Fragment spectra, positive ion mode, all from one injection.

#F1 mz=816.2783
MEDIUM (5 to 20%) | 291.065 [C18H11O4+],321.075 [C19H13O5+],399.122 [C25H19O5+]
LARGE (over 20%) | 91.054 [C7H7+],309.075 [C18H13O5+]
-> Tentative composition C50H42NO10+. Confidence 0.67. Observed at 5.0 min.
Possible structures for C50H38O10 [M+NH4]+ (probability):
  0.45 O=C(Cc1ccccc1)Oc1c(OC(=O)Cc2ccccc2)c(-c2ccc(O)cc2)c(OC(=O)Cc2ccccc2)c(OC(=O)Cc2ccccc2)c1-c1ccc(O)cc1
  0.55 something else

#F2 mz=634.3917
MEDIUM (5 to 20%) | 110.071 [C5H8N3+],185.165 [C10H21N2O+],196.071 [C8H10N3O3+],199.180 [C11H23N2O+],224.066,236.139 [C12H18N3O2+],267.145 [C12H19N4O3+],326.243 [C17H32N3O3+],337.150 [C15H21N4O5+],377.218,450.234,476.287,535.323 [C26H43N6O6+ loss of C5H9NO],606.398 [C30H52N7O6+ loss of CO]
LARGE (over 20%) | 168.077 [C7H10N3O2+],213.159 [C11H21N2O2+],227.175 [C12H23N2O2+],281.160 [C13H21N4O3+],295.139 [C13H19N4O4+],309.155 [C14H21N4O4+],390.213 [C19H28N5O4+],404.229 [C20H30N5O4+],408.223 [C19H30N5O5+],422.239 [C20H32N5O5+],436.219 [C20H30N5O6+ loss of C11H22N2O],493.313,521.308 [C25H41N6O6+ loss of C6H11NO],634.392 [precursor]
-> Likely formula C31H51N7O7 ([M+H]+, ion C31H52N7O7+). Confidence 0.71. Observed at 4.5 min.

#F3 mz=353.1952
SMALL (up to 5%) | 165.049,243.172
MEDIUM (5 to 20%) | 111.060,147.087,153.054 [C8H9O3+],261.188,317.165,334.219
LARGE (over 20%) | 171.009,189.049,335.184 [C19H27O5+ loss of H2O]
-> Likely formula C19H28O6 ([M+H]+, ion C19H29O6+). A better scan would help confirm this. Confidence 0.91. Observed at 4.8 min.

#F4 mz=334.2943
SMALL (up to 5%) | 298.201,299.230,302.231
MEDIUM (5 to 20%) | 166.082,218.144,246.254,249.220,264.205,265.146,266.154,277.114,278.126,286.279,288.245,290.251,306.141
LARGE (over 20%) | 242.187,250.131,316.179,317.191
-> Tentative composition C18H40NO4+. A better scan would help confirm this. Much of the strong signal is not assigned to this ion. Observed at 5.0 min.

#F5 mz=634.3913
MEDIUM (5 to 20%) | 110.071 [C5H8N3+],196.071 [C8H10N3O3+],213.098 [C8H13N4O3+],224.066 [C9H10N3O4+],267.145 [C12H19N4O3+],278.113,323.134 [C14H19N4O5+],337.150 [C15H21N4O5+],340.259 [C18H34N3O3+],349.223 [C18H29N4O3+],377.218 [C19H29N4O4+],450.234 [C21H32N5O6+ loss of C10H20N2O],476.285 [C24H38N5O5+ loss of C7H14N2O2],493.313,535.322 [C26H43N6O6+ loss of C5H9NO],634.391 [precursor]
LARGE (over 20%) | 168.076 [C7H10N3O2+],199.180 [C11H23N2O+],227.175 [C12H23N2O2+],236.139 [C12H18N3O2+],281.160 [C13H21N4O3+],295.139 [C13H19N4O4+],309.155 [C14H21N4O4+],404.228 [C20H30N5O4+],408.223 [C19H30N5O5+],422.239 [C20H32N5O5+],436.218 [C20H30N5O6+ loss of C11H22N2O],521.307 [C25H41N6O6+ loss of C6H11NO]
-> Likely formula C31H51N7O7 ([M+H]+, ion C31H52N7O7+). Confidence 0.71. Observed at 4.7 min.

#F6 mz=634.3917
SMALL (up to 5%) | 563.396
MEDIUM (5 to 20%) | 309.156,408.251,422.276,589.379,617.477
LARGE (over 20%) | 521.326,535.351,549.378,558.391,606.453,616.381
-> Tentative composition C31H52N7O7+. A better scan would help confirm this. Observed at 4.5 min.

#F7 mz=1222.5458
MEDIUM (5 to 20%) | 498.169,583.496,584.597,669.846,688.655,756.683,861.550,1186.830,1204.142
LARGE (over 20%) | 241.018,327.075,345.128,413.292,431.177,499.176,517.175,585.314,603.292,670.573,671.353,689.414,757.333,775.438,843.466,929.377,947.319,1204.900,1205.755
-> Tentative composition C56H88NO28+. This ion alone may not settle the call. Observed at 4.9 min.

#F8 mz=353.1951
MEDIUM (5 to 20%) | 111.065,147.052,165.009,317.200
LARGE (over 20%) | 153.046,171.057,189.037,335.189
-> Composition C19H29O6+; not identified further. A better scan would help confirm this. Observed at 4.6 min.

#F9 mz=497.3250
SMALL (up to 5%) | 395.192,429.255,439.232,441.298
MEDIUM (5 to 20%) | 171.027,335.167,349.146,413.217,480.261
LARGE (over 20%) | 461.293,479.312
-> Composition C31H45O5+; not identified further. A better scan would help confirm this. Observed at 5.1 min.

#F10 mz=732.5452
MEDIUM (5 to 20%) | 99.080 [C6H11O+],157.122 [C9H17O2+],233.174 [C12H25O4+],732.544 [precursor]
LARGE (over 20%) | 115.075 [C6H11O2+],117.091 [C6H13O2+],175.132 [C9H19O3+],672.338
-> Likely PPG (12), CC(O)COC(C)COC(C)COC(C)COC(C)COC(C)COC(C)COC(C)COC(C)COC(C)COC(C)COC(C)CO (C36H74O13, [M+NH4]+). Confidence 0.86. Observed at 4.6 min.
Possible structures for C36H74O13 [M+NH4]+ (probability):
  0.86 PPG (12), CC(O)COC(C)COC(C)COC(C)COC(C)COC(C)COC(C)COC(C)COC(C)COC(C)COC(C)COC(C)CO
  0.14 something else

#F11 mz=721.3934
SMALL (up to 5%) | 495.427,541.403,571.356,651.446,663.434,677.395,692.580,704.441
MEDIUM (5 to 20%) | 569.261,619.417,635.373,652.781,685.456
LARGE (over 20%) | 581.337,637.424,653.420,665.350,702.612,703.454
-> Tentative composition C43H53N4O6+. A better scan would help confirm this. Much of the strong signal is not assigned to this ion. Observed at 5.1 min.

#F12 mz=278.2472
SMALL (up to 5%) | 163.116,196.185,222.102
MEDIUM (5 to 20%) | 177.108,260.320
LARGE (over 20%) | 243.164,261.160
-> Composition C18H32NO+; not identified further. A better scan would help confirm this. Much of the strong signal is not assigned to this ion. Observed at 5.1 min.

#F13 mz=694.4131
MEDIUM (5 to 20%) | 170.190 [C11H24N+],185.071 [C11H9N2O+],213.159 [C11H21N2O2+],213.196 [C12H25N2O+],222.123 [C11H16N3O2+],253.093 [C10H13N4O4+],256.108 [C14H14N3O2+],269.124 [C11H17N4O4+],271.238 [C15H31N2O2+],279.109 [C12H15N4O4+],284.176 [C17H22N3O+],340.259 [C18H34N3O3+],355.176 [C19H23N4O3+],360.166 [C17H22N5O4+],425.254 [C24H33N4O3+],476.285,494.297 [C24H40N5O6+],497.234 [C21H33N6O8+ loss of C12H23NO]
LARGE (over 20%) | 168.077 [C7H10N3O2+],239.081 [C14H11N2O2+],241.191 [C13H25N2O2+],267.145 [C12H19N4O3+],295.140 [C13H19N4O4+],297.119 [C12H17N4O5+],312.170 [C18H22N3O2+],378.177 [C17H24N5O5+],396.187 [C17H26N5O6+],479.224
-> Tentative composition C33H56N7O9+. Confidence 0.51. Observed at 5.0 min.

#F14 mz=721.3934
MEDIUM (5 to 20%) | 151.148 [C11H19+],223.096 [C12H15O4+],341.174,471.164 [C26H23N4O5+],485.180 [C27H25N4O5+],551.277 [C36H39O5+ loss of C7H14N4O]
LARGE (over 20%) | 95.085 [C7H11+],109.101 [C8H13+],123.117 [C9H15+],137.132 [C10H17+],155.033 [C7H7O4+],221.080 [C12H13O4+],239.091,289.142 [C17H21O4+],343.190,359.185,409.235 [C26H33O4+],499.196 [C28H27N4O5+],545.254 [C34H33N4O3+ loss of C9H20O3],563.264 [C34H35N4O4+ loss of C9H18O2],569.228,581.274 [C34H37N4O5+ loss of C9H16O],619.327,635.326,637.339,653.334,703.383 [C43H51N4O5+ loss of H2O],721.398 [precursor]
-> Tentative composition C43H53N4O6+. A better scan would help confirm this. Confidence 0.76. Observed at 5.1 min.

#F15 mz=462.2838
SMALL (up to 5%) | 283.205 [C20H27O+ loss of C6H13NO5],444.235
MEDIUM (5 to 20%) | 147.117 [C11H15+],187.148 [C14H19+],219.137 [C14H19O2+],271.205 [C19H27O+ loss of C7H13NO5],287.200 [C19H27O2+ loss of C7H13NO4],299.200 [C20H27O2+ loss of C6H13NO4],317.210 [C20H29O3+ loss of C6H11NO3],355.262 [C24H35O2+ loss of C2H5NO4],430.099,444.281
LARGE (over 20%) | 165.127 [C11H17O+],205.158 [C14H21O+],273.221 [C19H29O+ loss of C7H11NO5],339.267 [C24H35O+ loss of C2H5NO5],357.278 [C24H37O2+ loss of C2H3NO4],383.257 [C25H35O3+ loss of CH5NO3],401.268 [C25H37O4+ loss of CH3NO2]
-> Tentative composition C26H40NO6+. Confidence 0.55. Observed at 4.9 min.

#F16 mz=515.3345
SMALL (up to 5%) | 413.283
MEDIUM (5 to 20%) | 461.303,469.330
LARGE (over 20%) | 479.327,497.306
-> Composition C31H47O6+; not identified further. A better scan would help confirm this. Much of the strong signal is not assigned to this ion. Observed at 5.0 min.

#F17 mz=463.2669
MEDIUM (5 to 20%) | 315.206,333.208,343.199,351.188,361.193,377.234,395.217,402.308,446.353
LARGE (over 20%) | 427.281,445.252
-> Tentative composition C26H39O7+. A better scan would help confirm this. Observed at 4.9 min.

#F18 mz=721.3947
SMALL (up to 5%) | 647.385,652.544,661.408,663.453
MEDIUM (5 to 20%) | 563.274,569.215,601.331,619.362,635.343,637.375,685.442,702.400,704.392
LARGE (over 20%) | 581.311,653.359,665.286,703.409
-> Tentative composition C43H53N4O6+. A better scan would help confirm this. Much of the strong signal is not assigned to this ion. Observed at 4.8 min.

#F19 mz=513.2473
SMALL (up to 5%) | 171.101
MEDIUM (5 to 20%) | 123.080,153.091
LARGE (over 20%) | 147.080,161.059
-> Ranked ion formulas (unconfirmed): C29H37O8+ (91% of fragment height). If C29H37O8+: assigned ions: 171.101 C9H15O3+, 161.059 C10H9O2+, 153.091 C9H13O2+, 147.080 C10H11O+, 123.080 C8H11O+. Observed at 5.0 min.

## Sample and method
Source given for the study: soil microbial community
Instrument: LTQ Orbitrap Velos Pro
Treatment: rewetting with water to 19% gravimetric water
Material: arid grassland soil
Time: 20 min after wet-up
Method: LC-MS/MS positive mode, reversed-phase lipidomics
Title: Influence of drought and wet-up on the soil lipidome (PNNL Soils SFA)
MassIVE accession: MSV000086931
